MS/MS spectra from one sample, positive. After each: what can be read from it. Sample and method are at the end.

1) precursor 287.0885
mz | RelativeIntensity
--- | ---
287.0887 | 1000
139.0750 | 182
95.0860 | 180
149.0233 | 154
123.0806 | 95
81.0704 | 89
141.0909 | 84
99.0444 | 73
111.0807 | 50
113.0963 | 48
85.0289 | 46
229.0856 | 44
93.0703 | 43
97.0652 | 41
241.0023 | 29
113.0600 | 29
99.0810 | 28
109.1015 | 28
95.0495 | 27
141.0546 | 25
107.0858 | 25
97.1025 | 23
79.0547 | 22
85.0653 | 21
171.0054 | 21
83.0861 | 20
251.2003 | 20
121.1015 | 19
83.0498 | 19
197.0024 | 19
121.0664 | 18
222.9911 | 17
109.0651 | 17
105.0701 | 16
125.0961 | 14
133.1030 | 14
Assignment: By mass alone: 141.0909 C8H13O2+, 95.0860 C7H11+, 81.0704 C6H9+. Formula candidates: C9H20O8P+ (score 0.43, explains 92%). RT = 242 s

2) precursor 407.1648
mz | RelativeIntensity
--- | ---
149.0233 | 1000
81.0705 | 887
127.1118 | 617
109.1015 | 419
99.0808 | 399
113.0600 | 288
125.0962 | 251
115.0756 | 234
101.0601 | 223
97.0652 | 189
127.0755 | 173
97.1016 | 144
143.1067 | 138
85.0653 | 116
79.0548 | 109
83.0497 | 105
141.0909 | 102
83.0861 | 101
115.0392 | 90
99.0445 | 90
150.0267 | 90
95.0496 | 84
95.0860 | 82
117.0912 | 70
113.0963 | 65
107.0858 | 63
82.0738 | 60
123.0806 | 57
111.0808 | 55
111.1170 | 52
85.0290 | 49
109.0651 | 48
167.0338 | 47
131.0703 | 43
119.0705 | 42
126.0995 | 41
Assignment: By mass alone: 127.1118 C8H15O+, 109.1015 C8H13+, 81.0705 C6H9+. Formula candidates: C28H23O3+ (score 0.63, explains 100%). RT = 245 s

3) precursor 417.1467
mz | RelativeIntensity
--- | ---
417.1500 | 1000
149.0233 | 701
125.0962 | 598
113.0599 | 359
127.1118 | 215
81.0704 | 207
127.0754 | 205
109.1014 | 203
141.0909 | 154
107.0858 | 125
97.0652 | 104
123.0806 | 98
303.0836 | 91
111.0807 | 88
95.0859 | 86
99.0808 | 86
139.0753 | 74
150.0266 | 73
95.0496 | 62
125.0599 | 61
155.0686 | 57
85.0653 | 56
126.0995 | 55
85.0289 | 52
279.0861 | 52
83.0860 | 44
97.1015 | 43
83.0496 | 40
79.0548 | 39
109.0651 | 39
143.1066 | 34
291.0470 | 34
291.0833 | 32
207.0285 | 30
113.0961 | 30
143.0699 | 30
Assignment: By mass alone: 127.1118 C8H15O+, 113.0599 C6H9O2+, 81.0704 C6H9+. Formula candidates: C15H26N2NaO10+ (score 0.15, explains 100%). RT = 253 s

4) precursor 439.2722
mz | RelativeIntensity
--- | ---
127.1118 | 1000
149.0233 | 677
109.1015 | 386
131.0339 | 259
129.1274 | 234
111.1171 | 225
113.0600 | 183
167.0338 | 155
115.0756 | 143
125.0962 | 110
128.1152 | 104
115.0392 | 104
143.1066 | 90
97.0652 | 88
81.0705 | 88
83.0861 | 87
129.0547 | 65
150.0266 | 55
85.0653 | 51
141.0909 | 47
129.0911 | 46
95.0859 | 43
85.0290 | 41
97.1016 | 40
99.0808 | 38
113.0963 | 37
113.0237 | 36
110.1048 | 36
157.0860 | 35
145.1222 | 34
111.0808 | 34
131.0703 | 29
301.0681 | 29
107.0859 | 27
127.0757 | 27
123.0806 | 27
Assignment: Formula candidates: C21H43O7S+ (score 0.78, explains 93%). If right, neutral C21H42O7S, [M+H]+. Under C21H43O7S+: peaks explained: 127.1118 C8H15O+, 109.1015 C8H13+. RT = 257 s

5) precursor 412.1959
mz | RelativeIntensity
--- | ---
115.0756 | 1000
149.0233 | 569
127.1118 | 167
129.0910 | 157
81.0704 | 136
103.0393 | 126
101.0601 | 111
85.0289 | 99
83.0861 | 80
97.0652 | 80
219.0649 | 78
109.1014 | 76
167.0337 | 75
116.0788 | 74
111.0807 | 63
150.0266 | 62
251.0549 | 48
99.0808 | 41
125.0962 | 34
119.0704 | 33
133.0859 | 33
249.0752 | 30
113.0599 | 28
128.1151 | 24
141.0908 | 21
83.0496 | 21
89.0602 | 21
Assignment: Peaks explained: 129.0910 C7H13O2+, 127.1118 C8H15O+, 115.0756 C6H11O2+, 81.0704 C6H9+. Best ion formula, uncertain: C20H30NO8+. (p = 0.60). RT = 254 s

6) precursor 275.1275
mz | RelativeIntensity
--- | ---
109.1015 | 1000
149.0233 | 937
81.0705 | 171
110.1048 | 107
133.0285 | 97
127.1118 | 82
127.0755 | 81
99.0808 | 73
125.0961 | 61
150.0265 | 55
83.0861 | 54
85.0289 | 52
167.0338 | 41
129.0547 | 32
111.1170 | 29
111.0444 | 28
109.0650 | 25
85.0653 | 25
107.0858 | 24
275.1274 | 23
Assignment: C16H19O4+; most likely C16H18O4 as [M+H]+. No structure assigned. (p = 0.85). RT = 240 s

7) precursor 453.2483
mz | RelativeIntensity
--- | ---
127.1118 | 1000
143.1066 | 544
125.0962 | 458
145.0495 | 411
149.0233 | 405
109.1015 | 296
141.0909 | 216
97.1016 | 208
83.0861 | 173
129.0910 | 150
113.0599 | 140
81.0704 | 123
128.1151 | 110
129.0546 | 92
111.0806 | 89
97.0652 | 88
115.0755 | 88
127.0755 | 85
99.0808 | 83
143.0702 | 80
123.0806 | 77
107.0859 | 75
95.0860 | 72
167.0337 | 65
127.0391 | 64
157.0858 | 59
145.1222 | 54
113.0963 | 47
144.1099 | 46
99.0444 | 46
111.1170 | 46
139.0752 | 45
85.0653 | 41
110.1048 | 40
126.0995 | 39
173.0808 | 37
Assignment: Best ion formula, uncertain: C24H37O8+. This ion alone may not settle the call. (p = 0.74). RT = 258 s

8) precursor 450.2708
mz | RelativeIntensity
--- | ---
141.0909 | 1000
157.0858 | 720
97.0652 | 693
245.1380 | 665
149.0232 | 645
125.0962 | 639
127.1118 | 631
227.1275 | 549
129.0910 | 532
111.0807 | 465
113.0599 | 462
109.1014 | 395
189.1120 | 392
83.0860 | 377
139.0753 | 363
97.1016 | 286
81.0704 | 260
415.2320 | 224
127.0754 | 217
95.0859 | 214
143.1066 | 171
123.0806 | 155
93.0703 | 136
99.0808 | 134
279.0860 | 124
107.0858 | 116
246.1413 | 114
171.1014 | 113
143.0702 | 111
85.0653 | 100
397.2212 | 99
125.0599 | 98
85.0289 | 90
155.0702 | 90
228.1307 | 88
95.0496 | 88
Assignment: Best ion formula, uncertain: C21H40NO9+. RT = 240 s

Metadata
Organism listed for the study: Bike
Acquired on: Q Exactive
Study design: The design has no defined comparison groups, and sample sites are only known from plate positions.
Preparation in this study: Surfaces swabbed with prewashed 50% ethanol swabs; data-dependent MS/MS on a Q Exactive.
Material: swab of bike, helmet or lock surface
Setting: bike and helmet surfaces
Extract: 50% ethanol swab
Dataset: Wide MS Course Human Habitat Group 1
